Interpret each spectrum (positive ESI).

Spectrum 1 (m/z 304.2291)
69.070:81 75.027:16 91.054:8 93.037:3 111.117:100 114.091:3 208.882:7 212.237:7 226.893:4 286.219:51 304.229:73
Ranked ion formulas (unconfirmed): C16H34NO2S+ (77% of fragment height). If right, neutral C16H33NO2S, [M+H]+. If C16H34NO2S+: main product ions: 286.219 C16H32NOS+, 212.237 C14H30N+, 111.117 C8H15+, 91.054 C7H7+, 75.027 C3H7S+, 69.070 C5H9+. Neutral losses: H2O to 286.219. Retention time: 500 s.

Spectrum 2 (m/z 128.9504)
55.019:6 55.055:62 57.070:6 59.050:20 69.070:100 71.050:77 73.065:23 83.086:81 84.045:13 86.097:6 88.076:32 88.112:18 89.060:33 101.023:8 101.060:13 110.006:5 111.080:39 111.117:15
Unassigned. Retention time: 505 s.

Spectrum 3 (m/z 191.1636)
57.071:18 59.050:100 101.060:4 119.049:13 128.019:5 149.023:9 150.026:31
Ion formula probably C10H23O3+. Confidence 0.52. Retention time: 500 s.
Possible structures for C10H22O3 [M+H]+ (probability): 0.27 1-(1-butoxypropan-2-yloxy)propan-2-ol, CCCCOCC(C)OCC(C)O; 0.73 none of these
Fragment ions: 57.071: C4H9+; 59.050: C3H7O+; 101.060: C5H9O2+ loss of C5H14O

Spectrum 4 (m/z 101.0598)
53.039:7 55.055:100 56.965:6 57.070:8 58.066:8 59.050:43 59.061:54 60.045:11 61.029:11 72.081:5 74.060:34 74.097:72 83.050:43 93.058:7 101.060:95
Likely 5-valerolactone, O=C1CCCCO1 or a close isomer (C5H8O2, [M+H]+). Likely class: Lactones. Confidence 0.73. Retention time: 488 s.
Possible structures for C5H8O2 [M+H]+ (probability): 0.24 5-valerolactone, O=C1CCCCO1; 0.05 pent-3-enoic acid, CC=CCC(=O)O; 0.05 Gamma-Valerolactone, CC1CCC(=O)O1; 0.05 3,3-Dimethylacrylic acid, CC(C)=CC(=O)O; 0.61 none of these
Fragment ions: 53.039: C4H5+ loss of CH4O2; 55.055: C4H7+ loss of CH2O2; 57.070: C4H9+ loss of CO2; 59.050: C3H7O+ loss of C2H2O; 61.029: C2H5O2+ loss of C3H4; 83.050: C5H7O+ loss of H2O; 101.060: C5H9O2+ precursor

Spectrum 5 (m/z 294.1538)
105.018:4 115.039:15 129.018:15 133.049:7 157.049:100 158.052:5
Likely Triethyl citrate, CCOC(=O)CC(O)(CC(=O)OCC)C(=O)OCC (C12H20O7, [M+NH4]+). Confidence 0.86. Retention time: 505 s.
Possible structures for C12H20O7 [M+NH4]+ (probability): 0.86 Triethyl citrate, CCOC(=O)CC(O)(CC(=O)OCC)C(=O)OCC; 0.14 none of these
Fragment ions: 105.018: C3H5O4+; 115.039: C5H7O3+; 129.018: C5H5O4+; 133.049: C5H9O4+; 157.049: C7H9O4+

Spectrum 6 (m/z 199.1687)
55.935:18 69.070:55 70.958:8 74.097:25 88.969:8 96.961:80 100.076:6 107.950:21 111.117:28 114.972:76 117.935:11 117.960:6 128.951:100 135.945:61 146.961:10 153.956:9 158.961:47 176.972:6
Ion formula probably C12H23O2+. Much of the strong signal is not assigned to this ion. Retention time: 504 s.

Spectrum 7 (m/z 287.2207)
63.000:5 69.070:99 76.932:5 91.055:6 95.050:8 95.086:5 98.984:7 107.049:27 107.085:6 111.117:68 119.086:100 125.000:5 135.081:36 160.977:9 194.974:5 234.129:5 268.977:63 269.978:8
Likely 2,2,4-Trimethyl-1,3-pentadienol diisobutyrate, CC(C)C(=O)OCC(C)(C)C(OC(=O)C(C)C)C(C)C (C16H30O4, [M+H]+). Confidence 0.78. Retention time: 495 s.
Possible structures for C16H30O4 [M+H]+ (probability): 0.78 2,2,4-Trimethyl-1,3-pentadienol diisobutyrate, CC(C)C(=O)OCC(C)(C)C(OC(=O)C(C)C)C(C)C; 0.22 none of these
Fragment ions: 69.070: C5H9+; 91.055: C7H7+; 95.050: C6H7O+; 95.086: C7H11+; 107.049: C7H7O+; 107.085: C8H11+; 111.117: C8H15+; 119.086: C9H11+; 135.081: C9H11O+

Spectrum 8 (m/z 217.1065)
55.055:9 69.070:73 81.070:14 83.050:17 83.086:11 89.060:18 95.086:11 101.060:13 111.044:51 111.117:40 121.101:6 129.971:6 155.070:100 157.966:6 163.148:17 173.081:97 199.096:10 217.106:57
C10H17O5+; most likely C10H16O5 as [M+H]+. No structure assigned. Confidence 0.85. Retention time: 493 s.
Possible structures (probability): 0.30 Lactone G (AA-DEG), O=C1CCCCC(=O)OCCOCCO1 as [M+H]+; 0.10 bis(2-hydroxyethyl) hexanedioate, O=C(CCCCC(=O)OCCO)OCCO as [M+H-H2O]+; 0.03 6-[2-(2-hydroxyethoxy)ethoxy]-6-oxohexanoic acid, O=C(O)CCCCC(=O)OCCOCCO as [M+H-H2O]+; 0.57 none of these
Fragment ions: 55.055: C4H7+; 69.070: C5H9+; 81.070: C6H9+; 83.050: C5H7O+; 83.086: C6H11+; 89.060: C4H9O2+; 95.086: C7H11+; 101.060: C5H9O2+; 111.044: C6H7O2+; 111.117: C8H15+; 121.101: C9H13+ loss of CH4O5; 155.070: C8H11O3+ loss of C2H6O2; 173.081: C8H13O4+ loss of C2H4O; 199.096: C10H15O4+ loss of H2O; 217.106: C10H17O5+ precursor

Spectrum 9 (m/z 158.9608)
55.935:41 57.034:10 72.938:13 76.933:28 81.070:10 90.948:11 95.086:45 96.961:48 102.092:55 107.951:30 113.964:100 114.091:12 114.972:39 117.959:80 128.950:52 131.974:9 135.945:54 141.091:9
Reads as iron adduct ion (FeC3H5NO3+). Confidence 0.97. Retention time: 495 s.

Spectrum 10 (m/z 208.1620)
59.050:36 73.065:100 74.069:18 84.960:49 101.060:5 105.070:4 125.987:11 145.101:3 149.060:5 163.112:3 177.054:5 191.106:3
C10H23O4+; most likely C10H22O4 as [M+H]+. No structure assigned. Likely class: Organooxygen compounds. What was isolated is the M+1 isotope of that ion. Confidence 0.90. Retention time: 491 s.

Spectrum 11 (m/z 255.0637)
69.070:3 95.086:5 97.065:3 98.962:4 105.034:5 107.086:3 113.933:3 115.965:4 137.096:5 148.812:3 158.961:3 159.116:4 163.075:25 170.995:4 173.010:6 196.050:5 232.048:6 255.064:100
Ion formula probably C13H12NaO4+. Another ion of the same compound would help confirm this. Retention time: 504 s.

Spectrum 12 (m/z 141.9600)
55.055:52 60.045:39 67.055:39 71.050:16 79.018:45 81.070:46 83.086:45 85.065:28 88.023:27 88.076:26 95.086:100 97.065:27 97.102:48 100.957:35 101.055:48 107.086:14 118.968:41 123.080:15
Unassigned. Retention time: 491 s.

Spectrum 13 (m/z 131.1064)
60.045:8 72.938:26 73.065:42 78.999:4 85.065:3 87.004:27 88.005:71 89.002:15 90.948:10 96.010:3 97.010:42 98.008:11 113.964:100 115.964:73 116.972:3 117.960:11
C7H15O2+; most likely C7H14O2 as [M+H]+. No structure assigned. Much of the strong signal is not assigned to this ion. Retention time: 488 s.

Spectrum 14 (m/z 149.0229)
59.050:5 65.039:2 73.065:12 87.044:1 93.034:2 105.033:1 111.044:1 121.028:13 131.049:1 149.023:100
Ion formula C8H5O3+; adduct and structure open. Retention time: 489 s.

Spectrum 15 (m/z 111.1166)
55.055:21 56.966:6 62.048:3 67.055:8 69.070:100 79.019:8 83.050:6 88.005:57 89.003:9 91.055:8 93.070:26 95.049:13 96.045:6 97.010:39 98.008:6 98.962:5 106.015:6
Ion formula C8H15+; adduct and structure open. May be an in-source fragment. Retention time: 493 s.

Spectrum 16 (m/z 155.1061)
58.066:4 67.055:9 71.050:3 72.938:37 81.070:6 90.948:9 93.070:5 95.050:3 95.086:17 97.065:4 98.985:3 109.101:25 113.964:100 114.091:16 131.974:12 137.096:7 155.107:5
C9H15O2+; most likely C9H14O2 as [M+H]+. No structure assigned. Much of the strong signal is not assigned to this ion. Retention time: 503 s.

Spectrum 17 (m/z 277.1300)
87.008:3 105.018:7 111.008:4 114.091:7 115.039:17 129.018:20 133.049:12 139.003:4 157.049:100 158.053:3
Small ions: 115.039 C5H7O3+, 105.018 C3H5O4+. Retention time: 485 s.

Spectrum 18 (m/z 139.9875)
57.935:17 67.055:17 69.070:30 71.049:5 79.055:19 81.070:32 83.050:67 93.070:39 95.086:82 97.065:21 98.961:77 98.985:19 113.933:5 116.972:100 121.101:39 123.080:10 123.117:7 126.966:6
Unassigned. Retention time: 503 s.

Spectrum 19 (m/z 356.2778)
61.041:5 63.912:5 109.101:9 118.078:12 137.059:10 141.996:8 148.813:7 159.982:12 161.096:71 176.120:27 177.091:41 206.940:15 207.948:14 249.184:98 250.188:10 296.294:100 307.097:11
Ion formula probably C20H38NO4+. Confidence 0.78. Retention time: 498 s.
Fragment ions: 109.101: C8H13+; 118.078: C9H10+•; 137.059: C8H9O2+; 161.096: C11H13O+; 176.120: C12H16O+•; 177.091: C11H13O2+

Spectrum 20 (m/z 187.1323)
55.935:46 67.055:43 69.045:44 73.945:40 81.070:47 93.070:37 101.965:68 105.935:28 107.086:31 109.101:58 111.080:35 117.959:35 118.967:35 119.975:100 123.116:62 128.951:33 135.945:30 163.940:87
C10H19O3+; most likely C10H18O3 as [M+H]+. No structure assigned. Much of the strong signal is not assigned to this ion. Retention time: 497 s.

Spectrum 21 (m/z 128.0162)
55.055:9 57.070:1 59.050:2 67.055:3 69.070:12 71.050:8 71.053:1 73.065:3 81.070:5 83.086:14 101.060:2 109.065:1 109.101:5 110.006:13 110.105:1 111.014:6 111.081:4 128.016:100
Ion formula C5H6NOS+; adduct and structure open. Retention time: 497 s.

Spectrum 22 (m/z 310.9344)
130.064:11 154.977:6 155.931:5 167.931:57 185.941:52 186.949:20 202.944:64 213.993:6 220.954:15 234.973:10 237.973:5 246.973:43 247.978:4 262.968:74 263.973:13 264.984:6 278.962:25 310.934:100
Likely inorganic or metal-containing ion. Confidence 0.80. Retention time: 495 s.

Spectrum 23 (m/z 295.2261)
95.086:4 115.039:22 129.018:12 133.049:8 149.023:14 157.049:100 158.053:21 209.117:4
Ion formula C18H31O3+; adduct and structure open. A better scan would help confirm this. Much of the strong signal is not assigned to this ion. Retention time: 501 s.

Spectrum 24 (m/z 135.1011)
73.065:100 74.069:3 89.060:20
Likely 2-(2-Ethoxyethoxy)ethanol, CCOCCOCCO (C6H14O3, [M+H]+). Likely class: Organooxygen compounds. Confidence 0.80. Retention time: 503 s.
Possible structures for C6H14O3 [M+H]+ (probability): 0.80 2-(2-Ethoxyethoxy)ethanol, CCOCCOCCO; 0.20 none of these
Fragment ions: 73.065: C4H9O+ (*CCOCC); 89.060: C4H9O2+ loss of C2H6O

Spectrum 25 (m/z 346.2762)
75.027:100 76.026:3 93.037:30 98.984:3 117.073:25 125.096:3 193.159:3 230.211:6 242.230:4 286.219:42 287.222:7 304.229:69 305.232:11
Ranked ion formulas (unconfirmed): C19H40NO2S+ (74% of fragment height). Neutral losses: C3H6 to 304.229. Retention time: 491 s.

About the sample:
The study covers: Bacteria, Fungi
MS platform: Q Exactive Plus
Preparation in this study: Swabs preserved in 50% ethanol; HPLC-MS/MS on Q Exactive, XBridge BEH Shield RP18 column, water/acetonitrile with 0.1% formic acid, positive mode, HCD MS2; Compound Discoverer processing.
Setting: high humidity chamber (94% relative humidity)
Material: building material coupon swab
Project: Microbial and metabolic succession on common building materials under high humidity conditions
Tags: metabolomics, built environment
